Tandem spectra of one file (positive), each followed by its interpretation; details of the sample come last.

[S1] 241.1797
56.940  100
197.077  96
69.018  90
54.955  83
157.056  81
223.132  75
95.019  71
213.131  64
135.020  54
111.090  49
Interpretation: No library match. Formula: undetermined. It comes off at 130 s.

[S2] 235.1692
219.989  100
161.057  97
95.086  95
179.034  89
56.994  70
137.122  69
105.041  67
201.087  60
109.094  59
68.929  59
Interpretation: Best ion formula, uncertain: C15H23O2+. Much of the strong signal is not assigned to this ion. It comes off at 128 s.

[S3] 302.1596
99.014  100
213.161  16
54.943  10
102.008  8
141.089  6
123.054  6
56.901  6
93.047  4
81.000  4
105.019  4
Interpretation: Composition C14H24NO6+; not identified further. This scan alone may not settle the call. Much of the strong signal is not assigned to this ion. It comes off at 128 s.

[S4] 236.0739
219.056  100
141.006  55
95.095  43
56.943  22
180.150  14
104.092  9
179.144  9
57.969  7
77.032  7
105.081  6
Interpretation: Composition C12H14NO2S+; not identified further. This scan alone may not settle the call. Much of the strong signal is not assigned to this ion. It comes off at 129 s.

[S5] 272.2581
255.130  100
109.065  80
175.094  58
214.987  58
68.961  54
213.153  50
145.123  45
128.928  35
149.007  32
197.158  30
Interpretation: Best ion formula, uncertain: C16H34NO2+. Much of the strong signal is not assigned to this ion. It comes off at 131 s.

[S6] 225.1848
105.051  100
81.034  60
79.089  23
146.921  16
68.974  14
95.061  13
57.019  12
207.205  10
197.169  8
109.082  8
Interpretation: Best ion formula, uncertain: C14H25O2+. It comes off at 130 s.

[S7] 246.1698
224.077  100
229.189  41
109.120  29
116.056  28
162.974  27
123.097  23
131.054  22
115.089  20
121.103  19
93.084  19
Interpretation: Best ion formula, uncertain: C12H24NO4+. Much of the strong signal is not assigned to this ion. It comes off at 128 s.

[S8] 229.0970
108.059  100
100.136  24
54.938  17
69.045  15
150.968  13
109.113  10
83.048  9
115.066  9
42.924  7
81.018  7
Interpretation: Best ion formula, uncertain: C13H13N2O2+. This scan alone may not settle the call. Much of the strong signal is not assigned to this ion. It comes off at 130 s.

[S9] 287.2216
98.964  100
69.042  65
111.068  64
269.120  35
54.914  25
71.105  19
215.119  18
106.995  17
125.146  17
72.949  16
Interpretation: Best ion formula, uncertain: C16H31O4+. Much of the strong signal is not assigned to this ion. It comes off at 129 s.

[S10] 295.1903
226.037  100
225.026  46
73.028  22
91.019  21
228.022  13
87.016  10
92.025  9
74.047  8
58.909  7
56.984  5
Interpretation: Best ion formula, uncertain: C17H27O4+. Much of the strong signal is not assigned to this ion. It comes off at 130 s.

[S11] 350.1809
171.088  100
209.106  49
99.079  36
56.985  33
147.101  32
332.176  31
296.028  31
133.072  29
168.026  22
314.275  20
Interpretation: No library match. Formula: undetermined. Neutral losses: C8H13NO5 to 147.101. It comes off at 128 s.

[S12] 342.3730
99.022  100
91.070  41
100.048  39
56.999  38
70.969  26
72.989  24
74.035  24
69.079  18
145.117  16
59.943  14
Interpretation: Best ion formula, uncertain: C22H48NO+. Much of the strong signal is not assigned to this ion. It comes off at 127 s.

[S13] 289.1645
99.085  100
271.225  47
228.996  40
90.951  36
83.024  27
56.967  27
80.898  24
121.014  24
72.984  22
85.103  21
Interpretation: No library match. Formula: undetermined. It comes off at 131 s.

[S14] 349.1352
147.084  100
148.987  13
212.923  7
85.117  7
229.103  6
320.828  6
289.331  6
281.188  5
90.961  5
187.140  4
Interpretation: Best ion formula, uncertain: C22H22O2P+. Much of the strong signal is not assigned to this ion. It comes off at 127 s.

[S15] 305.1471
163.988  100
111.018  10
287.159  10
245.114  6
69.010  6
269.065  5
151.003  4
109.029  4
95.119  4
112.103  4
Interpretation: Best ion formula, uncertain: C14H22N2NaO4+. Another ion of the same compound would help confirm this. Much of the strong signal is not assigned to this ion. It comes off at 128 s.

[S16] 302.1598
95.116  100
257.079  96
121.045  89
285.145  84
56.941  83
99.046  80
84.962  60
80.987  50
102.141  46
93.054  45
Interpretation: Composition C14H24NO6+; not identified further. This scan alone may not settle the call. Much of the strong signal is not assigned to this ion. It comes off at 130 s.

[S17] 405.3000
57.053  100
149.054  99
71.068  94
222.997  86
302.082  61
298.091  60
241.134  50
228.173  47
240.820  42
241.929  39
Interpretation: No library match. Formula: undetermined. It comes off at 128 s.

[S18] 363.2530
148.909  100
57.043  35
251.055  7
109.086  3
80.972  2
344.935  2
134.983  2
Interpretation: Best ion formula, uncertain: C22H35O4+. Much of the strong signal is not assigned to this ion. It comes off at 130 s.

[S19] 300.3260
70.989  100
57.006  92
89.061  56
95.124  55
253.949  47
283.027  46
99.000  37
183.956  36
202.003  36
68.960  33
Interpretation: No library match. Formula: undetermined. It comes off at 131 s.

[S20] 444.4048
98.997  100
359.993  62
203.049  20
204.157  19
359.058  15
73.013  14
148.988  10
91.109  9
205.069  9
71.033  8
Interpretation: Best ion formula, uncertain: C26H54NO4+. Much of the strong signal is not assigned to this ion. It comes off at 128 s.

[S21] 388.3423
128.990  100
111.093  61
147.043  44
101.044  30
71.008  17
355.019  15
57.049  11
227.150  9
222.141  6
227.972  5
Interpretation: Best ion formula, uncertain: C22H46NO4+. This scan alone may not settle the call. Much of the strong signal is not assigned to this ion. It comes off at 129 s.

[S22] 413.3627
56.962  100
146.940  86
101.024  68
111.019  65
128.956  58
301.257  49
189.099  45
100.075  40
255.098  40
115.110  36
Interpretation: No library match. Formula: undetermined. It comes off at 131 s.

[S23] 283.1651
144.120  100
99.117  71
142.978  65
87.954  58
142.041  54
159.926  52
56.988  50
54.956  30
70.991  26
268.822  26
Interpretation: Best ion formula, uncertain: C14H23N2O4+. This scan alone may not settle the call. Much of the strong signal is not assigned to this ion. It comes off at 129 s.

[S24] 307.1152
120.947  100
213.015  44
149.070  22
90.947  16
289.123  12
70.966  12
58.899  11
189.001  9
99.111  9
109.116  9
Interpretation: Best ion formula, uncertain: C14H20NaO6+. Another ion of the same compound would help confirm this. Much of the strong signal is not assigned to this ion. It comes off at 130 s.

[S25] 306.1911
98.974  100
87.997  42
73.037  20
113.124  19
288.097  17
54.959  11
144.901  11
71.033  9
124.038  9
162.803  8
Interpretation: Best ion formula, uncertain: C14H28NO6+. This scan alone may not settle the call. Much of the strong signal is not assigned to this ion. It comes off at 130 s.

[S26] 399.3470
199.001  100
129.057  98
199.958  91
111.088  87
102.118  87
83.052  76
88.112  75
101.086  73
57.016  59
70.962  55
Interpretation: Best ion formula, uncertain: C24H47O4+. Much of the strong signal is not assigned to this ion. It comes off at 129 s.

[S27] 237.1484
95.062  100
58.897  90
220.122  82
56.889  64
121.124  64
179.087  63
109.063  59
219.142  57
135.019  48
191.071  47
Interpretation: Best ion formula, uncertain: C14H21O3+. Much of the strong signal is not assigned to this ion. It comes off at 129 s.

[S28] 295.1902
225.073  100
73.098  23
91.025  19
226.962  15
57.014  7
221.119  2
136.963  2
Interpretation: Reads as siloxane background ion. This scan alone may not settle the call. Confidence 0.93. It comes off at 128 s.

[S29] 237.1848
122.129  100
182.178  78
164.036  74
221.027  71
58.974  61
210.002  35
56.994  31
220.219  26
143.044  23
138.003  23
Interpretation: Best ion formula, uncertain: C15H25O2+. Much of the strong signal is not assigned to this ion. It comes off at 127 s.

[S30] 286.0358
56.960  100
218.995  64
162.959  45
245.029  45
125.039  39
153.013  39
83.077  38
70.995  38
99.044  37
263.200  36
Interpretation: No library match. Formula: undetermined. It comes off at 130 s.

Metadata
Sample origin: Homo sapiens
MS platform: Orbitrap Eclipse
Study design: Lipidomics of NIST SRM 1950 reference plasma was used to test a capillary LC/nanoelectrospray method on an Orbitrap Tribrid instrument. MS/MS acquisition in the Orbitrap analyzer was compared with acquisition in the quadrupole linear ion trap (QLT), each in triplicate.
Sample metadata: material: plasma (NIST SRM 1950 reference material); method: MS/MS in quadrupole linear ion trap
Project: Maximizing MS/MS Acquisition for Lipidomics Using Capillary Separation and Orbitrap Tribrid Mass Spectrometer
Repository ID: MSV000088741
